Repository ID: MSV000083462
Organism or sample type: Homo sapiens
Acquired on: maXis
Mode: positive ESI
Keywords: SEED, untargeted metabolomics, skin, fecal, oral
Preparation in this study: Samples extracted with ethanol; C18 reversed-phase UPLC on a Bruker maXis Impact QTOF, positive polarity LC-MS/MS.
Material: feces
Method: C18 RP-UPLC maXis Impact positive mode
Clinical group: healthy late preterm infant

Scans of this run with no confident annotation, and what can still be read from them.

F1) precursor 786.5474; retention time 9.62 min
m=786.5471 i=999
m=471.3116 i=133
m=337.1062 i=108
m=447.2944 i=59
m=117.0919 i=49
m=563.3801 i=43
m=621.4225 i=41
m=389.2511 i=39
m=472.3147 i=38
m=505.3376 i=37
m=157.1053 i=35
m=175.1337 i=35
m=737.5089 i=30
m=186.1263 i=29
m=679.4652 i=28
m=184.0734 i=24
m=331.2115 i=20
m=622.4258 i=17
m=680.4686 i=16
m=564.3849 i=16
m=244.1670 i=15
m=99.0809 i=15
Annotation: Best ion formula, uncertain: C44H78NNaO7P+. This ion alone may not settle the call.

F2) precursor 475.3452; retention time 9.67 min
m=149.0602 i=999 (C9H9O2+)
m=309.2809 i=894 (C20H37O2+ (C9H10O3 lost))
m=310.2826 i=171
m=105.0339 i=165 (C7H5O+)
m=150.0642 i=129
m=473.3451 i=82
m=83.0886 i=42
m=337.1082 i=41
Annotation: [M+H]+ of C29H46O5; a weak lead is 2-[2-[(Z)-octadec-9-enoyl]oxyethoxy]ethyl benzoate, CCCCCCCCC=CCCCCCCCC(=O)OCCOCCOC(=O)c1ccccc1 or something close to it. Confidence 0.53.
Ranked candidates for C29H46O5 [M+H]+: 2-[2-[(Z)-octadec-9-enoyl]oxyethoxy]ethyl benzoate, CCCCCCCCC=CCCCCCCCC(=O)OCCOCCOC(=O)c1ccccc1 0.53 | not listed 0.47

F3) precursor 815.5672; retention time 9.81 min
m=815.5681 i=999 (C46H81NaO8P+ precursor)
m=621.4222 i=63 (C34H63NaO6P+ (C12H18O2 lost))
m=447.2969 i=60
m=505.3345 i=58
m=117.0921 i=57 (C6H13O2+)
m=389.2512 i=57
m=563.3792 i=54
m=175.1342 i=43 (C9H19O3+)
m=186.1251 i=38
m=679.4676 i=31
m=795.5514 i=30
m=157.1028 i=27 (C12H13+)
m=737.5099 i=26 (C40H75NaO8P+ (C6H6 lost))
m=680.4691 i=23
m=313.2005 i=20
m=622.4247 i=20
m=233.1764 i=19 (C12H25O4+)
m=115.0761 i=17 (C6H11O2+)
m=331.2094 i=17
m=157.1209 i=17 (C9H17O2+)
m=215.1452 i=15 (C15H19O+)
m=448.3027 i=15
Annotation: Best ion formula, uncertain: C46H81NaO8P+. This ion alone may not settle the call. Confidence 0.54.

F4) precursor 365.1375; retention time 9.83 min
m=365.1384 i=999 (C20H22NaO5+ precursor)
m=243.0988 i=64 (C13H16NaO3+ (C7H6O2 lost))
m=144.1385 i=35
m=135.1191 i=31 (C10H15+)
m=105.0358 i=27
m=145.0988 i=27
Annotation: Best ion formula, uncertain: C20H22NaO5+. This scan alone may not settle the call. Confidence 0.87.

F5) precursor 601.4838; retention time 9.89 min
m=601.4838 i=999 (C36H66NaO5+ precursor)
m=321.2410 i=248
m=599.4611 i=84
m=319.2232 i=67 (C18H32NaO3+)
m=322.2433 i=64
m=598.4579 i=32
m=303.2323 i=22
m=320.2299 i=20
m=173.1327 i=18
m=209.1170 i=16
m=319.1908 i=14
Annotation: Likely formula C36H66O5 ([M+Na]+, ion C36H66NaO5+). Confidence 0.80.
Ranked candidates for C36H66O5 [M+Na]+: CCCCCCC(O)CC=CCCCCCCCC(=O)OC(=O)CCCCCCCC=CCC(O)CCCCCC 0.13 | CCCCCCC(CC=CCCCCCCCC(=O)O)OC(CC=CCCCCCCCC(=O)O)CCCCCC 0.12 | CCCCCCC(O)CC=CCCCCCCCC(=O)OC(CC=CCCCCCCCC(=O)O)CCCCCC 0.07 | CCCCCC=CCC(CCCCCCCCC(=O)O)OC(CC=CCCCCC)CCCCCCCCC(=O)O 0.07 | CCCCCC=CCCC(CCCCCCCC(=O)O)OC(CCC=CCCCCC)CCCCCCCC(=O)O 0.05 | not listed 0.56

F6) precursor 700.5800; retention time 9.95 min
m=264.2690 i=999 (C18H34N+)
m=265.2725 i=177
m=520.5104 i=167 (C34H66NO2+ (C6H12O6 lost))
m=697.5594 i=132
m=282.2780 i=113 (C18H36NO+)
m=252.2696 i=102 (C17H34N+)
m=698.5621 i=96
m=521.5149 i=85 (C38H65+ (C2H13NO8 lost))
m=682.5618 i=59 (C40H76NO7+ (H2O lost))
m=502.5016 i=56 (C34H64NO+ (C6H14O7 lost))
m=283.2829 i=36
m=490.5063 i=31
m=236.2373 i=28
m=504.5165 i=28
m=683.5653 i=27
m=503.5045 i=22
m=522.5264 i=21
Annotation: Tentatively the lipid HexCer 34:1;O2 (C40H77NO8, [M+H]+). Confidence 0.61.

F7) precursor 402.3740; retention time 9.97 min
m=402.3739 i=999 (C27H48NO+ precursor)
m=150.0927 i=749 (C9H12NO+)
m=399.3053 i=167
m=400.3110 i=122
m=132.0809 i=113 (C9H10N+)
m=151.0957 i=77
m=133.0893 i=66
m=115.9658 i=61
m=133.9755 i=53
m=117.9573 i=45
m=133.0689 i=43
m=105.0687 i=36 (C8H9+)
m=247.9281 i=36
Annotation: Likely formula C27H47NO ([M+H]+, ion C27H48NO+). This scan alone may not settle the call. Confidence 0.71.
Ranked candidates for C27H47NO [M+H]+: N-octadecyl-3-phenylpropanamide, CCCCCCCCCCCCCCCCCCNC(=O)CCc1ccccc1 0.11 | CCCCCCCCCCCCCCCCCCNC(=O)c1ccc(CC)cc1 (in silico) 0.07 | not listed 0.82

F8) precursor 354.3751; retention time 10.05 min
m=354.3753 i=999 (C23H48NO+ precursor)
m=102.0913 i=35 (C5H12NO+)
m=352.2141 i=33
m=88.0767 i=16 (C4H10NO+)
m=105.0732 i=15
Annotation: [M]+ of C23H48NO; a weak lead is 4-methyl-4-octadecylmorpholin-4-ium, CCCCCCCCCCCCCCCCCC[N+]1(C)CCOCC1 or something close to it. Confidence 0.52.
Ranked candidates for C23H48NO [M]+: 4-methyl-4-octadecylmorpholin-4-ium, CCCCCCCCCCCCCCCCCC[N+]1(C)CCOCC1 0.52 | not listed 0.48

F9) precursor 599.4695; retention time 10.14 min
m=411.3638 i=999 (C29H47O+ (C9H16O4 lost))
m=412.3668 i=314
m=599.4685 i=188 (C38H63O5+ precursor)
m=317.1736 i=58 (C19H25O4+)
m=319.2257 i=50 (C20H31O3+)
m=413.3715 i=46
m=597.4716 i=44
m=321.2367 i=26
Annotation: Likely formula C38H62O5 ([M+H]+, ion C38H63O5+). Confidence 0.74.
Ranked candidates for C38H62O5 [M+H]+: CCC(CCC(C)C1CCC2C3C(=O)C=C4CC(OC(=O)CCCCCCCC(=O)O)CCC4(C)C3CCC12C)C(C)C (in silico) 0.15 | not listed 0.85

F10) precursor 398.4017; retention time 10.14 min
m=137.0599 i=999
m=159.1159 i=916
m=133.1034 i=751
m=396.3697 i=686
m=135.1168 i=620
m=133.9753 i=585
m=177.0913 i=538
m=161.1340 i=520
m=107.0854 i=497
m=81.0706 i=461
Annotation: Composition C25H52NO2+; not identified further. This scan alone may not settle the call.

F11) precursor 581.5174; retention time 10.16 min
m=263.2382 i=999 (C18H31O+)
m=245.2266 i=792 (C18H29+)
m=265.2540 i=505 (C18H33O+)
m=95.0870 i=388 (C7H11+)
m=149.1323 i=367 (C11H17+)
m=283.2651 i=358 (C18H35O2+)
m=97.1010 i=327 (C7H13+)
m=247.2420 i=326 (C18H31+)
m=111.1168 i=314 (C8H15+)
m=109.1017 i=306 (C8H13+)
m=135.1161 i=306 (C10H15+)
m=165.1276 i=293 (C11H17O+)
m=123.1167 i=290 (C9H15+)
m=163.1493 i=286 (C12H19+)
m=147.1179 i=266 (C11H15+)
m=151.1131 i=264 (C10H15O+)
m=161.1333 i=254 (C12H17+)
m=153.1282 i=242 (C10H17O+)
m=133.1012 i=235 (C10H13+)
m=175.1497 i=234 (C13H19+)
m=121.1014 i=205 (C9H13+)
m=139.1133 i=200 (C9H15O+)
Annotation: Likely formula C36H68O5 ([M+H]+, ion C36H69O5+). Confidence 0.71.
Ranked candidates for C36H68O5 [M+H]+: 12-(12-hydroxyoctadecanoyloxy)octadec-9-enoic acid, CCCCCCC(O)CCCCCCCCCCC(=O)OC(CC=CCCCCCCCC(=O)O)CCCCCC 0.16 | [(Z,12R)-12-hydroxyoctadec-9-enoyl] 12-hydroxyoctadecanoate, CCCCCCC(O)CC=CCCCCCCCC(=O)OC(=O)CCCCCCCCCCC(O)CCCCCC 0.07 | not listed 0.77

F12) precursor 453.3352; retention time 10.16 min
m=187.0372 i=999 (C9H8NaO3+)
m=453.3393 i=124 (C28H46NaO3+ precursor)
m=188.0402 i=119
m=205.0465 i=45
m=451.3804 i=39
m=166.1235 i=37
m=451.2649 i=37
m=184.1344 i=33
m=265.2531 i=32
m=408.4231 i=30
Annotation: Best ion formula, uncertain: C28H46NaO3+. Confidence 0.58.
Ranked candidates for C28H46O3 [M+Na]+: Cc1c(O)cc2c(c1C=O)OC(C)(CCCC(C)CCCC(C)CCCC(C)C)CC2 0.11 | Cc1cc(O)c(C=O)c2c1OC(C)(CCCC(C)CCCC(C)CCCC(C)C)CC2 0.10 | CC(=O)c1c(O)ccc2c1OC(C)(CCCC(C)CCCC(C)CCCC(C)C)CC2 0.06 | CC(=O)c1cc2c(cc1O)OC(C)(CCCC(C)CCCC(C)CCCC(C)C)CC2 0.04 | not listed 0.69

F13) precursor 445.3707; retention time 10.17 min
m=443.3362 i=999
m=139.0768 i=533 (C8H11O2+)
m=389.1719 i=236
m=165.0915 i=197 (C10H13O2+)
m=179.0695 i=176 (C10H11O3+)
m=165.0558 i=164 (C9H9O3+)
m=151.0755 i=147 (C9H11O2+)
m=137.0607 i=145 (C8H9O2+)
m=149.1348 i=136 (C11H17+)
m=307.3028 i=125 (C21H39O+ (C8H10O2 lost))
m=417.3765 i=121 (C28H49O2+ (CO lost))
m=163.1504 i=115 (C12H19+)
m=315.0964 i=111
m=83.0876 i=111 (C6H11+)
m=93.0699 i=111 (C7H9+)
m=121.1027 i=110 (C9H13+)
m=135.1184 i=99 (C10H15+)
m=445.3703 i=97 (C29H49O3+ precursor)
m=167.0724 i=97 (C9H11O3+)
m=107.0840 i=92 (C8H11+)
m=109.1028 i=87 (C8H13+)
m=429.3698 i=80
Annotation: Likely formula C29H48O3 ([M+H]+, ion C29H49O3+). This scan alone may not settle the call. Confidence 0.71.
Ranked candidates for C29H48O3 [M+H]+: Cc1c(C)c2c(c(C)c1O)CCC(C)(CCCC(C)CCCC(C)CCCC(C)C=O)O2 (in silico) 0.06 | Cc1c(C)c2c(c(C)c1O)CC(=O)C(C)(CCCC(C)CCCC(C)CCCC(C)C)O2 0.03 | Cc1c(C)c2c(c(C)c1O)CCC(C)(CCCC(C)CCCC(C)CCCC1(C)CO1)O2 (in silico) 0.03 | not listed 0.88

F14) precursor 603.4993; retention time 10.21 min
m=603.4985 i=999 (C36H68NaO5+ precursor)
m=321.2401 i=356
m=317.1721 i=191
m=319.1871 i=107 (C17H28NaO4+)
m=601.4481 i=80
m=322.2420 i=58
m=600.4715 i=42
m=318.1776 i=41
m=323.2564 i=39
m=320.1879 i=19
m=320.2287 i=15
m=177.1258 i=15 (C10H18NaO+)
m=412.3597 i=12
m=600.4233 i=10
m=137.1336 i=10
m=319.1432 i=9
m=263.1624 i=8
m=81.0704 i=8
m=97.0959 i=8
Annotation: Best ion formula, uncertain: C36H68NaO5+. Confidence 0.66.
Ranked candidates for C36H68O5 [M+Na]+: [(Z,12R)-12-hydroxyoctadec-9-enoyl] 12-hydroxyoctadecanoate, CCCCCCC(O)CC=CCCCCCCCC(=O)OC(=O)CCCCCCCCCCC(O)CCCCCC 0.09 | 10-[(E)-17-carboxyheptadec-6-en-9-yl]oxyoctadecanoic acid, CCCCCC=CCC(CCCCCCCCC(=O)O)OC(CCCCCCCC)CCCCCCCCC(=O)O 0.08 | 12-(12-hydroxyoctadecanoyloxy)octadec-9-enoic acid, CCCCCCC(O)CCCCCCCCCCC(=O)OC(CC=CCCCCCCCC(=O)O)CCCCCC 0.07 | not listed 0.76

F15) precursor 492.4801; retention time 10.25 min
m=236.2381 i=999 (C16H30N+)
m=264.2702 i=649 (C18H34N+)
m=254.2483 i=181 (C16H32NO+)
m=265.2727 i=179
m=237.2420 i=148
m=282.2799 i=94 (C18H36NO+)
m=224.2392 i=86 (C15H30N+)
m=252.2700 i=82 (C17H34N+)
m=492.4763 i=44 (C32H62NO2+ precursor)
m=283.2831 i=38
m=256.2665 i=31
m=318.7946 i=29
m=381.7996 i=29
m=225.2412 i=26
m=336.8005 i=25
m=228.2346 i=23
m=255.2508 i=23
m=238.2454 i=23
m=334.8105 i=22
m=109.1028 i=21
m=354.8138 i=21
Annotation: Tentatively the lipid Cer 32:1;O2 (C32H63NO3, [M+H-H2O]+). Confidence 0.59.
